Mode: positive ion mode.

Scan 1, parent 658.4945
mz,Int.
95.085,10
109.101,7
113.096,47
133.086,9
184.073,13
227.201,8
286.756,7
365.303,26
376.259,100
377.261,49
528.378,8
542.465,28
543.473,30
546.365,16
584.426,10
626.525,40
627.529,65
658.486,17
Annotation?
By mass alone: 109.101 C8H13+, 95.085 C7H11+. Retention 51.0 min.

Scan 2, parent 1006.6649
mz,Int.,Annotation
252.268,12,C17H34N+
264.268,100,C18H34N+
282.279,14,C18H36NO+
502.498,6,C34H64NO+
504.514,7,C34H66NO+
520.508,11,
Identity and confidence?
Tentatively iGb3Cer d18:1/16:0, CCCCCCCCCCCCCC=CC(O)C(COC1OC(CO)C(OC2OC(CO)C(O)C(OC3OC(CO)C(O)C(O)C3O)C2O)C(O)C1O)NC(=O)CCCCCCCCCCCCCCC or a related isomer (C52H97NO18, [M+H-H2O]+). Class: Sphingolipids. Retention 50.3 min.
Candidates for C52H97NO18 [M+H-H2O]+, with the chance of each: CCCCCCCCCCCCCC=CC(O)C(COC1OC(CO)C(OC2OC(CO)C(OC3OC(CO)C(O)C(O)C3O)C(O)C2O)C(O)C1O)NC(=O)CCCCCCCCCCCCCCC, p=24%; iGb3Cer d18:1/16:0, CCCCCCCCCCCCCC=CC(O)C(COC1OC(CO)C(OC2OC(CO)C(O)C(OC3OC(CO)C(O)C(O)C3O)C2O)C(O)C1O)NC(=O)CCCCCCCCCCCCCCC, p=6%; CCCCCCCCCCCCCC=CC(O)C(COC1OC(COC2OC(COC3OC(CO)C(O)C(O)C3O)C(O)C(O)C2O)C(O)C(O)C1O)NC(=O)CCCCCCCCCCCCCCC, p=4%; something else, p=66%

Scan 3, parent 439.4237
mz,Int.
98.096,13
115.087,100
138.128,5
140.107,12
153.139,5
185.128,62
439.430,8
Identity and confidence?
By mass alone: 138.128 C9H16N+, 115.087 C5H11N2O+, 98.096 C6H12N+. Candidate ion formulas, none certain: C27H55N2O2+ (score 0.45, explains 100%). Retention 52.1 min.

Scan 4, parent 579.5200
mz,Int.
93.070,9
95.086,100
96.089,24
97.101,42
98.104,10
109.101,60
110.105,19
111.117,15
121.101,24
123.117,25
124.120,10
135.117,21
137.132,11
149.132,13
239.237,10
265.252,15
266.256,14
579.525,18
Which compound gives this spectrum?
By mass alone: 149.132 C11H17+, 137.132 C10H17+, 135.117 C10H15+, 123.117 C9H15+, 121.101 C9H13+, 111.117 C8H15+, 109.101 C8H13+, 97.101 C7H13+, 95.086 C7H11+, 93.070 C7H9+. Retention 50.0 min.

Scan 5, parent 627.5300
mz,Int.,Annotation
91.054,42,C7H7+
93.070,90,C7H9+
95.085,100,C7H11+
97.101,31,C7H13+
105.070,29,C8H9+
107.085,48,C8H11+
109.101,64,C8H13+
117.069,16,C9H9+
119.085,26,C9H11+
121.101,49,C9H13+
123.117,30,C9H15+
131.085,21,C10H11+
133.101,18,C10H13+
135.117,24,C10H15+
145.101,15,C11H13+
177.163,28,C13H21+
341.304,22,C21H41O3+
627.534,66,C41H71O4+ (precursor)
Best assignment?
Tentative composition C41H71O4+. A better scan would help confirm this. Retention 52.0 min.

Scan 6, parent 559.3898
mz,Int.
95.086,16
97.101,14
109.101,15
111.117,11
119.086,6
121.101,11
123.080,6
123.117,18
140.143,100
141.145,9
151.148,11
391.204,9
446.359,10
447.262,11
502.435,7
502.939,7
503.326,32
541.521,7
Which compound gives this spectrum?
Losses from the precursor: C4H8 to 503.326. By mass alone: 151.148 C11H19+, 140.143 C9H18N+, 123.117 C9H15+, 121.101 C9H13+, 119.086 C9H11+, 111.117 C8H15+, 109.101 C8H13+, 97.101 C7H13+, 95.086 C7H11+. Retention 49.9 min.

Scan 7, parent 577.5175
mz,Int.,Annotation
93.070,8,C7H9+
95.086,53,C7H11+
97.101,31,C7H13+
107.086,9,C8H11+
109.101,37,C8H13+
111.080,6,C7H11O+
111.117,15,C8H15+
121.101,29,C9H13+
123.117,27,C9H15+
135.117,26,C10H15+
137.132,12,C10H17+
149.132,12,C11H17+
219.210,9,C16H27+
237.221,10,C16H29O+
265.253,11,C18H33O+
341.304,6,C21H41O3+
465.255,20,
577.519,100,C37H69O4+ (precursor)
What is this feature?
Likely formula C37H70O5 ([M+H-H2O]+, ion C37H69O4+). Class: Glycerolipids. Retention 52.0 min.

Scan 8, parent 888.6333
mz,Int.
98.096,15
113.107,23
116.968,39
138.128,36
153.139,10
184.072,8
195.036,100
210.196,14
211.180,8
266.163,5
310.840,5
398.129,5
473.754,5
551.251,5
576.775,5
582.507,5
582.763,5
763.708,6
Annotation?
By mass alone: 153.139 C9H17N2+, 138.128 C9H16N+, 113.107 C6H13N2+, 98.096 C6H12N+. Retention 50.2 min.

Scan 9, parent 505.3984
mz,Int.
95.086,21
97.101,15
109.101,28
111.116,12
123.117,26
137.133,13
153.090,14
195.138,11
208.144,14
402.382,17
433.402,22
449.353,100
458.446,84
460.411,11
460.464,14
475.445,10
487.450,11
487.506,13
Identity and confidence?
By mass alone: 137.133 C10H17+, 123.117 C9H15+, 111.116 C8H15+, 109.101 C8H13+, 97.101 C7H13+, 95.086 C7H11+. Retention 51.9 min.

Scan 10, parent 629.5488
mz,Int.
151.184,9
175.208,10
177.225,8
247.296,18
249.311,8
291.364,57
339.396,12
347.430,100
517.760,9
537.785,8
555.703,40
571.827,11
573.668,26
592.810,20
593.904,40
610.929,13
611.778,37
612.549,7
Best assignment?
Ion formula C41H73O4+; adduct and structure open. A better scan would help confirm this. Some main peaks are unassigned, so the spectrum may be mixed. Retention 52.0 min.

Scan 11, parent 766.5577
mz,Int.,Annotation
95.085,16,C7H11+
97.101,8,C7H13+
98.984,8,H4O4P+
109.101,14,C8H13+
113.107,8,
124.112,9,
129.055,12,C6H9O3+
155.010,38,C3H8O5P+
184.073,100,C5H15NO4P+
185.077,20,
195.036,9,
211.036,24,C6H12O6P+
377.269,13,C23H37O4+
382.417,7,
554.422,8,
605.367,16,
647.430,14,
661.439,13,
Identity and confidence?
Tentative composition C40H81NO10P+. Class: Glycerophospholipids. Retention 51.1 min.

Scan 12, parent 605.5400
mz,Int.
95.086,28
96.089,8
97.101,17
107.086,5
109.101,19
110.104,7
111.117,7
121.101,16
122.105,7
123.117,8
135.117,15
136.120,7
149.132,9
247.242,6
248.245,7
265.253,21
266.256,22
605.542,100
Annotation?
By mass alone: 149.132 C11H17+, 135.117 C10H15+, 123.117 C9H15+, 121.101 C9H13+, 111.117 C8H15+, 109.101 C8H13+, 107.086 C8H11+, 97.101 C7H13+, 95.086 C7H11+. Retention 50.8 min.

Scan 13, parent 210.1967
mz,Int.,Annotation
96.081,5,C6H10N+
98.096,20,C6H12N+
113.107,12,C6H13N2+
138.128,47,C9H16N+
153.138,100,C9H17N2+
193.170,8,C12H21N2+
210.196,20,C12H24N3+ (precursor)
What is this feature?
Likely formula C12H23N3 ([M+H]+, ion C12H24N3+). Retention 50.4 min.

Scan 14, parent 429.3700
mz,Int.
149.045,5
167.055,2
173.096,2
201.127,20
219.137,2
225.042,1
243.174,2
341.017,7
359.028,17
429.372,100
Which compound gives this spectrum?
Likely siloxane background ion. Retention 51.8 min.

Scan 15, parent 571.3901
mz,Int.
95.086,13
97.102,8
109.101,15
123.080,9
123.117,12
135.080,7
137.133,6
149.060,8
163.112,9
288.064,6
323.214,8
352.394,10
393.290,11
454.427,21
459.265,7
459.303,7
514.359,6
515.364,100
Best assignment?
By mass alone: 137.133 C10H17+, 123.117 C9H15+, 109.101 C8H13+, 97.102 C7H13+, 95.086 C7H11+. Retention 51.0 min.

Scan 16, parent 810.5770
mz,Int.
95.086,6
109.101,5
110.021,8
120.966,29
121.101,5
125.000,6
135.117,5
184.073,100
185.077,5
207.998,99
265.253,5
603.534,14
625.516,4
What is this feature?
By mass alone: 135.117 C10H15+, 109.101 C8H13+, 95.086 C7H11+. Retention 51.3 min.

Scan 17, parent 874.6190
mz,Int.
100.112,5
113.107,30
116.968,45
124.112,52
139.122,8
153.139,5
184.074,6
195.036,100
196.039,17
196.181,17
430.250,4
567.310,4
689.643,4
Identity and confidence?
By mass alone: 139.122 C8H15N2+, 124.112 C8H14N+, 113.107 C6H13N2+, 100.112 C6H14N+. Retention 50.1 min.

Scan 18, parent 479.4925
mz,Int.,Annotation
98.096,12,C6H12N+
99.092,100,C5H11N2+
112.076,5,C6H10NO+
123.117,23,C9H15+
124.112,6,C8H14N+
140.143,52,C9H18N+
155.154,5,C9H19N2+
406.404,5,C27H52NO+
423.338,14,
479.494,10,C31H63N2O+ (precursor)
Annotation?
Likely formula C31H62N2O ([M+H]+, ion C31H63N2O+). Retention 51.5 min.
Candidates for C31H62N2O [M+H]+, with the chance of each: CCCCCCCCCCCCCCCCCCCCCC(=O)NC1CC(C)(C)NC(C)(C)C1 (in silico), p=18%; something else, p=82%

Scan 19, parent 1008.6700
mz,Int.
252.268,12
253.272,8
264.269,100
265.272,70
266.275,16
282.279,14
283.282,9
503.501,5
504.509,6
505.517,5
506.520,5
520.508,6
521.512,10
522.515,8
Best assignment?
Tentative composition C52H96NO17+. What was isolated is the M+2 isotope of that ion. Retention 50.5 min.

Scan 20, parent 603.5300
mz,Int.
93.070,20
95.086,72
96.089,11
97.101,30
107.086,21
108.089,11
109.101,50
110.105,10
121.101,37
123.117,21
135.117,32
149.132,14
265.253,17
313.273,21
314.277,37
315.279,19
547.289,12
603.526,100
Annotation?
By mass alone: 149.132 C11H17+, 135.117 C10H15+, 123.117 C9H15+, 121.101 C9H13+, 109.101 C8H13+, 107.086 C8H11+, 97.101 C7H13+, 95.086 C7H11+, 93.070 C7H9+. Retention 50.1 min.

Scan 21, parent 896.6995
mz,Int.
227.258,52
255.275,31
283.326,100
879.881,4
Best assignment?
Tentative composition C48H98NO13+. A better scan would help confirm this. Retention 50.5 min.

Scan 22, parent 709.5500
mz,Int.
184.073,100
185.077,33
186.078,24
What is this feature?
Candidate ion formulas, none certain: C37H78N2O8P+ (score 0.08, explains 93%). Retention 51.9 min.

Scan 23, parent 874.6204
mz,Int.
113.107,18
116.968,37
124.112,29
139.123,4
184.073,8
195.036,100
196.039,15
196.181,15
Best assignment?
By mass alone: 124.112 C8H14N+, 113.107 C6H13N2+. Retention 51.2 min.

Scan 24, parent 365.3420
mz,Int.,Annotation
93.070,11,C7H9+
95.086,100,C7H11+
97.101,28,C7H13+
107.086,11,C8H11+
109.065,13,C7H9O+
109.101,89,C8H13+
111.117,16,C8H15+
113.060,10,C6H9O2+
119.085,10,C9H11+
121.101,10,C9H13+
123.117,50,C9H15+
133.101,12,C10H13+
135.117,11,C10H15+
137.132,19,C10H17+
319.336,18,C23H43+
329.320,19,C24H41+
347.330,13,C24H43O+
365.340,96,C24H45O2+ (precursor)
What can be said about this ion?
A weak lead: FA 24:2, C24H44O2, [M+H]+. Retention 49.8 min.

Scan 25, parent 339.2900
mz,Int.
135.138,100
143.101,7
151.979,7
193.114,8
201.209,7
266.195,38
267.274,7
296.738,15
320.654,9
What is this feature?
Ion formula C21H39O3+; adduct and structure open. A better scan would help confirm this. Some main peaks are unassigned, so the spectrum may be mixed. Retention 50.0 min.

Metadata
Species: Homo sapiens
Mass spectrometer: LTQ Orbitrap Velos
Study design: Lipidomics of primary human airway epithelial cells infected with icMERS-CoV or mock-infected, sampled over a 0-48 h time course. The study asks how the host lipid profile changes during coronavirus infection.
Time: 24 h
Material: primary human airway epithelial cells
Treatment: mock infection
Method: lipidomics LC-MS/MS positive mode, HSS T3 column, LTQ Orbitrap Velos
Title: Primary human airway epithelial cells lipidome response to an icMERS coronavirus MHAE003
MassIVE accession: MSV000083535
